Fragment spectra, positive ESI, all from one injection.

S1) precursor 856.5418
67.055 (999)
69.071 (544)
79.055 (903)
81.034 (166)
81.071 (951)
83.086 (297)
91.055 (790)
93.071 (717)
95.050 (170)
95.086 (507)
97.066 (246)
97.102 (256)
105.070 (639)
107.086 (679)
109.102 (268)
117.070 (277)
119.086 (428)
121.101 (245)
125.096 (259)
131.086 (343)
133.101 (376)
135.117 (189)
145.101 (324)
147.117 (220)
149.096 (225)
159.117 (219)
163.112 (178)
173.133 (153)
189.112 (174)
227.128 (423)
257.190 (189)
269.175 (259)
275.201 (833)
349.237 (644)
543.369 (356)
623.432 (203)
By mass alone: 173.133 C13H17+, 163.112 C11H15O+, 159.117 C12H15+, 149.096 C10H13O+, 147.117 C11H15+, 145.101 C11H13+, 135.117 C10H15+, 133.101 C10H13+, 131.086 C10H11+, 125.096 C8H13O+, 121.101 C9H13+, 119.086 C9H11+, 117.070 C9H9+, 109.102 C8H13+, 107.086 C8H11+, 105.070 C8H9+, 95.086 C7H11+, 95.050 C6H7O+, 93.071 C7H9+, 91.055 C7H7+. Collision energy 27.5.

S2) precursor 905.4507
67.055 (46) "C5H7+"
69.034 (35) "C4H5O+"
69.071 (11) "C5H9+"
71.050 (6) "C4H7O+"
73.029 (35) "C3H5O2+"
79.055 (40) "C6H7+"
81.034 (18) "C5H5O+"
81.071 (52) "C6H9+"
85.029 (44) "C4H5O2+"
91.039 (30) "C3H7O3+"
91.055 (24) "C7H7+"
93.071 (40) "C7H9+"
95.086 (41) "C7H11+"
97.029 (49) "C5H5O2+"
99.045 (8) "C5H7O2+"
101.024 (15) "C4H5O3+"
105.071 (16) "C8H9+"
107.086 (22) "C8H11+"
109.029 (10) "C6H5O2+"
109.102 (14) "C8H13+"
117.071 (6) "C9H9+"
119.086 (13) "C9H11+"
121.102 (19) "C9H13+"
127.039 (15) "C6H7O3+"
131.086 (11) "C10H11+"
133.102 (11) "C10H13+"
135.118 (7) "C10H15+"
145.051 (6) "C6H9O4+"
147.117 (7) "C11H15+"
243.085 (15) "C9H16NaO6+"
289.108 (7) "C16H17O5+"
335.259 (13) "C21H35O3+"
409.147 (46) "C18H26NaO9+"
519.294 (58) "C27H44NaO8+"
627.227 (33)
905.451 (999) "C45H70NaO17+ (precursor)"
Best ion formula, uncertain: C45H70NaO17+. Collision energy 27.5.

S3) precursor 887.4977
67.055 (13) "C5H7+"
69.034 (32) "C4H5O+"
71.086 (10) "C5H11+"
73.029 (29) "C3H5O2+"
79.055 (8) "C6H7+"
81.034 (14) "C5H5O+"
81.071 (32) "C6H9+"
85.029 (49) "C4H5O2+"
85.102 (8) "C6H13+"
91.039 (37) "C3H7O3+"
91.055 (7) "C7H7+"
93.070 (7) "C7H9+"
95.086 (21) "C7H11+"
97.029 (55) "C5H5O2+"
99.045 (10) "C5H7O2+"
101.024 (20) "C4H5O3+"
119.086 (11) "C9H11+"
121.102 (7) "C9H13+"
123.118 (12) "C9H15+"
127.040 (18) "C6H7O3+"
147.118 (23) "C11H15+"
165.128 (11) "C11H17O+"
185.043 (16) "C6H10NaO5+"
243.085 (18) "C9H16NaO6+"
269.125 (9)
307.153 (10) "C15H24NaO5+"
313.272 (9)
347.094 (28)
365.108 (17) "C14H21O11+"
405.136 (39) "C15H26NaO11+"
469.204 (125) "C21H34NaO10+"
497.310 (48) "C25H46NaO8+"
631.253 (68)
659.362 (40) "C31H56NaO13+"
725.445 (30) "C37H66NaO12+ (C6H10O5 lost)"
887.497 (999) "C43H76NaO17+ (precursor)"
Ion C43H76NaO17+, likely [M+Na]+ of C43H76O17; structure open. Collision energy 27.5.

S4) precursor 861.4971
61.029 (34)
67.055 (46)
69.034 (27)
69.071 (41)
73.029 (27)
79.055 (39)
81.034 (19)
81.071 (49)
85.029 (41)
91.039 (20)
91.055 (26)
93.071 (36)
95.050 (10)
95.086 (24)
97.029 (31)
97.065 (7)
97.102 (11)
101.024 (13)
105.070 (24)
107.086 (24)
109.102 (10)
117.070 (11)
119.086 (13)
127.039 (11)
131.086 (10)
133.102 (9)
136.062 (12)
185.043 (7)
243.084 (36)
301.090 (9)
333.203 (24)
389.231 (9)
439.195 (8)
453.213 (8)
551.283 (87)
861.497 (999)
By mass alone: 136.062 C5H6N5+, 133.102 C10H13+, 131.086 C10H11+, 127.039 C6H7O3+, 119.086 C9H11+, 117.070 C9H9+, 109.102 C8H13+, 107.086 C8H11+, 105.070 C8H9+, 101.024 C4H5O3+, 97.102 C7H13+, 97.065 C6H9O+, 97.029 C5H5O2+, 95.086 C7H11+, 95.050 C6H7O+, 93.071 C7H9+, 91.039 C3H7O3+. Collision energy 27.5.

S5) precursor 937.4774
67.055 (36) "C5H7+"
69.034 (29) "C4H5O+"
69.987 (15)
73.029 (25) "C3H5O2+"
79.055 (31) "C6H7+"
81.034 (16) "C5H5O+"
81.071 (42) "C6H9+"
85.029 (47) "C4H5O2+"
91.040 (30) "C3H7O3+"
91.055 (21) "C7H7+"
93.070 (31) "C7H9+"
95.086 (26) "C7H11+"
97.029 (40) "C5H5O2+"
101.024 (18) "C4H5O3+"
105.071 (14) "C8H9+"
107.086 (20) "C8H11+"
109.102 (16) "C8H13+"
113.022 (14) "C3H6NaO3+"
119.086 (12) "C9H11+"
127.039 (18) "C6H7O3+"
131.086 (9) "C10H11+"
185.042 (18) "C6H10NaO5+"
243.084 (42) "C9H16NaO6+"
301.090 (26) "C11H18NaO8+"
315.106 (14) "C12H20NaO8+"
335.259 (14) "C21H35O3+"
371.168 (34) "C16H28NaO8+"
441.173 (27) "C19H30NaO10+"
453.210 (35) "C21H34NaO9+"
519.293 (101) "C27H44NaO8+"
591.314 (47) "C30H48NaO10+"
605.332 (13)
659.252 (11) "C28H44NaO16+"
730.424 (19)
731.433 (57)
937.475 (999) "C46H74NaO18+ (precursor)"
Best ion formula, uncertain: C46H74NaO18+. Collision energy 27.5.

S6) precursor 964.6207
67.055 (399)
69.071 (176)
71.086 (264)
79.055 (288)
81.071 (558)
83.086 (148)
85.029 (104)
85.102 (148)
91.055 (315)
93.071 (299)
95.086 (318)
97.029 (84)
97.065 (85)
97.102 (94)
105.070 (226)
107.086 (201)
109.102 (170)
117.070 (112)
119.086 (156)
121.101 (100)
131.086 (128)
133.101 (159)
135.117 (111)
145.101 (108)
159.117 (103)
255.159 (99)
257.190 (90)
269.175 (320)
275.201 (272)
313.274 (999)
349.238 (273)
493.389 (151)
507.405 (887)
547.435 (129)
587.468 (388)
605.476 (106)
By mass alone: 159.117 C12H15+, 145.101 C11H13+, 135.117 C10H15+, 133.101 C10H13+, 131.086 C10H11+, 121.101 C9H13+, 119.086 C9H11+, 117.070 C9H9+, 109.102 C8H13+, 107.086 C8H11+, 105.070 C8H9+, 97.102 C7H13+, 97.065 C6H9O+, 97.029 C5H5O2+, 95.086 C7H11+, 93.071 C7H9+, 91.055 C7H7+. Collision energy 27.5.

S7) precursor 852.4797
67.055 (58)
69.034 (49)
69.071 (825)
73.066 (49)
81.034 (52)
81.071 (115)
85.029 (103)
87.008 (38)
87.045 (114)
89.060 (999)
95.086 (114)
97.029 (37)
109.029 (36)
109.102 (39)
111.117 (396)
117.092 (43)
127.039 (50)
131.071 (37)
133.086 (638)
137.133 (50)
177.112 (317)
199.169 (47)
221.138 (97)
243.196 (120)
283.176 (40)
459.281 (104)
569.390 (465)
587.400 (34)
By mass alone: 133.086 C6H13O3+, 111.117 C8H15+, 95.086 C7H11+, 89.060 C4H9O2+, 87.045 C4H7O2+. Collision energy 27.5.

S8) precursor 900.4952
67.055 (329) "C5H7+"
69.071 (98) "C5H9+"
79.055 (267) "C6H7+"
81.034 (70) "C5H5O+"
81.071 (321) "C6H9+"
91.055 (224) "C7H7+"
93.070 (277) "C7H9+"
95.013 (76) "C5H3O2+"
95.086 (237) "C7H11+"
105.070 (151) "C8H9+"
107.086 (146) "C8H11+"
109.102 (102) "C8H13+"
117.070 (100) "C9H9+"
119.086 (121) "C9H11+"
121.102 (100) "C9H13+"
129.070 (86) "C10H9+"
131.086 (132) "C10H11+"
133.101 (102) "C10H13+"
143.085 (75) "C11H11+"
145.101 (104) "C11H13+"
157.101 (72) "C12H13+"
221.045 (107) "C11H9O5+"
233.116 (68)
241.123 (65) "C16H17O2+"
269.118 (77) "C17H17O3+"
287.127 (95)
315.123 (138) "C18H19O5+"
333.133 (535) "C18H21O6+"
335.258 (542) "C21H35O3+"
425.181 (999) "C21H29O9+"
527.374 (162) "C33H51O5+"
593.350 (73)
611.356 (77)
667.384 (72)
685.394 (392)
703.406 (186) "C39H59O11+ (C6H15NO6 lost)"
Ion C45H74NO17+, likely [M+NH4]+ of C45H70O17; structure open. Collision energy 27.5.

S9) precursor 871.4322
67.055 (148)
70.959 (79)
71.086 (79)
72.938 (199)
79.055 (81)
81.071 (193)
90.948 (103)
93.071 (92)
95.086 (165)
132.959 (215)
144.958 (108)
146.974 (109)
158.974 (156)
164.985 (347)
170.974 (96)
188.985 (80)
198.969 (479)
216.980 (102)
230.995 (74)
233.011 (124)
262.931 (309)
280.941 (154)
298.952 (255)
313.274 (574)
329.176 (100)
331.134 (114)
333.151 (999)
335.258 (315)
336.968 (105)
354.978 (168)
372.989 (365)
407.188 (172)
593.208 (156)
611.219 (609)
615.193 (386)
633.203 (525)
By mass alone: 95.086 C7H11+. Collision energy 27.5.

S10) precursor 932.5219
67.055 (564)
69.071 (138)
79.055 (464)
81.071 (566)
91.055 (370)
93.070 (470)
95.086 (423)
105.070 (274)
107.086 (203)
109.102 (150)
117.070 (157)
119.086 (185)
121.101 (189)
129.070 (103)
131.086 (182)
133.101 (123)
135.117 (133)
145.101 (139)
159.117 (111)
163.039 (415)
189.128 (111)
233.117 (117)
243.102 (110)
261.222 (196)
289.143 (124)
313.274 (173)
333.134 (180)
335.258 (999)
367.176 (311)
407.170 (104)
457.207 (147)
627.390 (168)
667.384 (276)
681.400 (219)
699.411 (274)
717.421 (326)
By mass alone: 159.117 C12H15+, 145.101 C11H13+, 135.117 C10H15+, 133.101 C10H13+, 131.086 C10H11+, 129.070 C10H9+, 121.101 C9H13+, 119.086 C9H11+, 117.070 C9H9+, 109.102 C8H13+, 107.086 C8H11+, 105.070 C8H9+, 95.086 C7H11+, 93.070 C7H9+, 91.055 C7H7+. Collision energy 27.5.

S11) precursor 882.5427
67.055 (241) "C5H7+"
69.071 (151) "C5H9+"
71.086 (201) "C5H11+"
79.055 (107) "C6H7+"
81.071 (647) "C6H9+"
83.050 (45) "C5H7O+"
83.086 (115) "C6H11+"
85.029 (100) "C4H5O2+"
85.065 (35)
85.102 (118) "C6H13+"
91.040 (61) "C3H7O3+"
91.055 (162) "C7H7+"
93.071 (77) "C7H9+"
95.086 (284) "C7H11+"
97.029 (65) "C5H5O2+"
97.065 (54) "C6H9O+"
97.102 (52) "C7H13+"
105.070 (255) "C8H9+"
107.086 (89) "C8H11+"
109.065 (32)
109.102 (80) "C8H13+"
119.086 (197) "C9H11+"
121.102 (148) "C9H13+"
123.081 (34)
123.117 (255) "C9H15+"
145.050 (32)
147.117 (554) "C11H15+"
163.060 (34)
165.128 (226) "C11H17O+"
267.159 (856) "C15H23O4+"
285.170 (953) "C15H25O5+"
313.274 (901) "C19H37O3+"
523.400 (999) "C31H55O6+"
524.404 (39)
Ion C43H80NO17+, likely [M+NH4]+ of C43H76O17; structure open. Collision energy 27.5.

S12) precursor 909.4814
67.055 (37) "C5H7+"
69.034 (42) "C4H5O+"
69.071 (12) "C5H9+"
73.029 (45) "C3H5O2+"
79.055 (28) "C6H7+"
81.034 (20) "C5H5O+"
81.071 (42) "C6H9+"
85.029 (76) "C4H5O2+"
91.040 (42) "C3H7O3+"
91.055 (18) "C7H7+"
93.071 (28) "C7H9+"
95.086 (26) "C7H11+"
97.029 (68) "C5H5O2+"
105.071 (15) "C8H9+"
107.086 (14) "C8H11+"
109.029 (11) "C6H5O2+"
109.102 (13) "C8H13+"
119.086 (15) "C9H11+"
121.102 (13) "C9H13+"
127.039 (21) "C6H7O3+"
147.117 (19) "C11H15+"
243.085 (13) "C9H16NaO6+"
251.112 (39)
269.124 (56) "C10H21O8+"
287.134 (25) "C10H23O9+"
301.202 (22) "C16H29O5+"
325.149 (15)
347.096 (27) "C12H20NaO10+"
365.106 (17) "C12H22NaO11+"
405.136 (44)
469.203 (73) "C30H29O5+"
519.293 (43) "C27H44NaO8+"
631.250 (69)
681.346 (54) "C33H54NaO13+"
747.422 (61)
909.482 (999) "C45H74NaO17+ (precursor)"
Best ion formula, uncertain: C45H74NaO17+. Collision energy 27.5.

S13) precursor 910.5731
67.055 (222) "C5H7+"
69.071 (150) "C5H9+"
71.086 (143) "C5H11+"
79.055 (100) "C6H7+"
81.071 (639) "C6H9+"
83.050 (40) "C5H7O+"
83.086 (89) "C6H11+"
85.029 (102) "C4H5O2+"
85.066 (35)
85.102 (124) "C6H13+"
91.040 (52) "C3H7O3+"
91.055 (132) "C7H7+"
93.070 (67) "C7H9+"
95.086 (227) "C7H11+"
97.029 (54) "C5H5O2+"
97.065 (41) "C6H9O+"
97.102 (37)
105.070 (213) "C8H9+"
107.086 (68) "C8H11+"
109.065 (35)
109.102 (69) "C8H13+"
119.086 (181) "C9H11+"
121.102 (126) "C9H13+"
123.117 (215) "C9H15+"
145.050 (38)
147.117 (492) "C11H15+"
165.127 (180) "C11H17O+"
229.144 (40) "C12H21O4+"
267.159 (778) "C15H23O4+"
285.170 (976) "C15H25O5+"
341.305 (861) "C21H41O3+"
551.431 (999) "C33H59O6+"
552.432 (33)
Ion C45H84NO17+, likely [M+NH4]+ of C45H80O17; structure open. Collision energy 27.5.

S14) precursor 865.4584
67.055 (900) "C5H7+"
69.034 (271) "C4H5O+"
69.071 (280) "C5H9+"
79.055 (782) "C6H7+"
81.034 (506) "C5H5O+"
81.071 (999) "C6H9+"
91.055 (684) "C7H7+"
93.070 (846) "C7H9+"
95.013 (278) "C5H3O2+"
95.050 (234) "C6H7O+"
95.086 (772) "C7H11+"
97.029 (220) "C5H5O2+"
105.070 (509) "C8H9+"
107.086 (350) "C8H11+"
109.102 (306) "C8H13+"
117.070 (287) "C9H9+"
119.086 (435) "C9H11+"
121.102 (337) "C9H13+"
129.071 (238) "C10H9+"
131.086 (397) "C10H11+"
133.101 (285) "C10H13+"
135.117 (210) "C10H15+"
145.101 (262) "C11H13+"
159.117 (206) "C12H15+"
261.223 (226) "C18H29O+"
289.107 (265) "C16H17O5+"
289.143 (400) "C17H21O4+"
307.153 (622)
333.133 (642) "C18H21O6+"
335.258 (925) "C21H35O3+"
351.144 (653) "C18H23O7+"
425.181 (199) "C21H29O9+"
587.229 (194)
703.404 (302)
811.416 (213)
847.443 (326)
Best ion formula, uncertain: C45H69O16+. Collision energy 27.5.

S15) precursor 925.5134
67.055 (27) "C5H7+"
69.034 (32) "C4H5O+"
71.050 (20) "C4H7O+"
73.029 (33) "C3H5O2+"
79.055 (21) "C6H7+"
81.034 (11) "C5H5O+"
81.071 (39) "C6H9+"
85.029 (47) "C4H5O2+"
91.040 (33) "C3H7O3+"
91.055 (10) "C7H7+"
93.071 (21) "C7H9+"
95.086 (12) "C7H11+"
97.029 (58) "C5H5O2+"
99.045 (14) "C5H7O2+"
101.024 (13) "C4H5O3+"
105.071 (14) "C8H9+"
107.086 (16) "C8H11+"
109.029 (10) "C6H5O2+"
109.102 (7) "C8H13+"
115.039 (6) "C5H7O3+"
121.102 (8) "C9H13+"
123.117 (6) "C9H15+"
127.039 (16) "C6H7O3+"
133.102 (18) "C10H13+"
135.117 (7) "C10H15+"
149.132 (7) "C11H17+"
243.085 (25) "C9H16NaO6+"
347.097 (13) "C14H19O10+"
365.107 (11) "C12H22NaO11+"
405.137 (62) "C15H26NaO11+"
485.236 (63) "C22H38NaO10+"
519.293 (29) "C27H44NaO8+"
647.288 (65) "C28H48NaO15+"
681.343 (34)
763.460 (14) "C40H68NaO12+ (C6H10O5 lost)"
925.513 (999) "C46H78NaO17+ (precursor)"
Best ion formula, uncertain: C46H78NaO17+. Collision energy 27.5.

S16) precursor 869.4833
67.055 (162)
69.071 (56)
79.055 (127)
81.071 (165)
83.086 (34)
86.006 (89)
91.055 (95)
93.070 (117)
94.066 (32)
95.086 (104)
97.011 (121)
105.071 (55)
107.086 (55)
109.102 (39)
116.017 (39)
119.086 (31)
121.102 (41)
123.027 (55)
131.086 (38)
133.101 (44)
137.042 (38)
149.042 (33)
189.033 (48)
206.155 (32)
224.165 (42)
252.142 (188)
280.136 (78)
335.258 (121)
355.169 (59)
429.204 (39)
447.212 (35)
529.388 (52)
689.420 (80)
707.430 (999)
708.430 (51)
Neutral losses: C6H10O5 to 707.430. By mass alone: 107.086 C8H11+, 105.071 C8H9+, 95.086 C7H11+, 93.070 C7H9+. Collision energy 27.5.

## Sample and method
Species named by the depositors: Ficus carica
Instrument: Q Exactive
Study: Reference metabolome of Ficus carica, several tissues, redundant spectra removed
